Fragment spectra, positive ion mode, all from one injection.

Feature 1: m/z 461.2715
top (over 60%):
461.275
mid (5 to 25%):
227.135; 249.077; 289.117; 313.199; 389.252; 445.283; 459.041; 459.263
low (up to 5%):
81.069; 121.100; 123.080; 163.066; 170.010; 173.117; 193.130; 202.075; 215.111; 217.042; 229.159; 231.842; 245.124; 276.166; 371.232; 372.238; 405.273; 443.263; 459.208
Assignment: Small ions: 121.100 C9H13+, 81.069 C6H9+. Retention 244 s.

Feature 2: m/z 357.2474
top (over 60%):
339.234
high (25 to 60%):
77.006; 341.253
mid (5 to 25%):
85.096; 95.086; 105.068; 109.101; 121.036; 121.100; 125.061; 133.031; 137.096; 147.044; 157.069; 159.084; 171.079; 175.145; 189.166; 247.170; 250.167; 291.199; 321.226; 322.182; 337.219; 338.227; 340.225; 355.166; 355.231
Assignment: Losses from the precursor: 2 H2O to 321.226. Small ions: 121.100 C9H13+, 109.101 C8H13+, 95.086 C7H11+. Candidate ion formulas, none certain: C20H37O3S+ 0.10. Retention 245 s.

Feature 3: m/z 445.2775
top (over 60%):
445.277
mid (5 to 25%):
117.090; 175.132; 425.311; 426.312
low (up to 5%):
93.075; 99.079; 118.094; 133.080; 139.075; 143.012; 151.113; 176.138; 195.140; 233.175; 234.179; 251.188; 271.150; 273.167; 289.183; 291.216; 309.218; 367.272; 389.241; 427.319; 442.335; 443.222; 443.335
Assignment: Ion formula probably C21H42NaO8+. This ion alone may not settle the call. Retention 245 s.

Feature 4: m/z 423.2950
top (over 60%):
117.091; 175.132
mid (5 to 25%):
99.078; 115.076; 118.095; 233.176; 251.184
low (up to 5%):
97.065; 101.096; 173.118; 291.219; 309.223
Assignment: C21H43O8+; most likely C21H42O8 as [M+H]+. No structure assigned. (p = 0.81). Retention 246 s.
Peak formulas, by exact mass: 251.184 = C12H27O5+ | 175.132 = C9H19O3+ | 117.091 = C6H13O2+ | 115.076 = C6H11O2+ | 101.096 = C6H13O+

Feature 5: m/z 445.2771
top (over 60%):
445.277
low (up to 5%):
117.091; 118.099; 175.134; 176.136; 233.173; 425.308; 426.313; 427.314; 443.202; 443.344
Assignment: Ion formula probably C21H42NaO8+. This ion alone may not settle the call. Retention 246 s.

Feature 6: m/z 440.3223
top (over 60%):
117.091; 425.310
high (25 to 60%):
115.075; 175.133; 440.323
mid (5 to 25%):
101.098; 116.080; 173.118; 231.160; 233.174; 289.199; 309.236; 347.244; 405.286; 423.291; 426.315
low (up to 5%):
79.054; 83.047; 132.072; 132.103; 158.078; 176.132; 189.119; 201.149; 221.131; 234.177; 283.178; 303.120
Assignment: Ion formula probably C21H46NO8+. This ion alone may not settle the call. (p = 0.74). Retention 246 s.
Peak formulas, by exact mass: 440.323 = C21H46NO8+ precursor | 405.286 = C21H41O7+ (loss of H2O + NH3) | 347.244 = C18H35O6+ (loss of C3H11NO2) | 233.174 = C12H25O4+ | 231.160 = C12H23O4+ | 221.131 = C17H17+ | 201.149 = C11H21O3+ | 175.133 = C9H19O3+ | 173.118 = C9H17O3+ | 117.091 = C6H13O2+ | 115.075 = C6H11O2+ | 79.054 = C6H7+

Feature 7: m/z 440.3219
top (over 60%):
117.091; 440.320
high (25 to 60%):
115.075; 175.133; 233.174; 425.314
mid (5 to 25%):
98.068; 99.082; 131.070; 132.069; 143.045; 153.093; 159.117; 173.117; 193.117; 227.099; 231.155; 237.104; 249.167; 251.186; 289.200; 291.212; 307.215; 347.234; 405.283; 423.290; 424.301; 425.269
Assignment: C21H46NO8+; most likely C21H42O8 as [M+NH4]+. No structure assigned. (p = 0.87). Retention 247 s.
Peak formulas, by exact mass: 440.320 = C21H46NO8+ precursor | 405.283 = C21H41O7+ (loss of H2O + NH3) | 251.186 = C12H27O5+ | 233.174 = C12H25O4+ | 175.133 = C9H19O3+ | 173.117 = C9H17O3+ | 159.117 = C12H15+ | 131.070 = C6H11O3+ | 117.091 = C6H13O2+ | 115.075 = C6H11O2+
Structure candidates for C21H42O8 [M+NH4]+, most likely first: CC(O)COC(C)COC(C)COC(C)COC(C)COC(C)COCC1CO1 (in silico) (0.09) | CC(CO)OCC(C)OCC(C)OCC(C)OCC(C)OCC(C)OCC1CO1 (in silico) (0.03) | none of these (0.88)

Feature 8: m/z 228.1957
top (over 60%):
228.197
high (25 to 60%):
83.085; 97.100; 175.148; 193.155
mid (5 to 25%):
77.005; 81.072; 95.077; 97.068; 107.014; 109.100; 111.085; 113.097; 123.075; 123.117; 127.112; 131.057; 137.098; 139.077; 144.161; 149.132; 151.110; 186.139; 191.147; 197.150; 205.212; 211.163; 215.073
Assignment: Composition C13H26NO2+; not identified further. Retention 247 s.

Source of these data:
MS platform: maXis
Study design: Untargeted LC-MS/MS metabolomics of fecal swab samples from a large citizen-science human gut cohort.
Sample: run type: blank
Dataset: AmericanGut3K dataset
Tags: Fecal
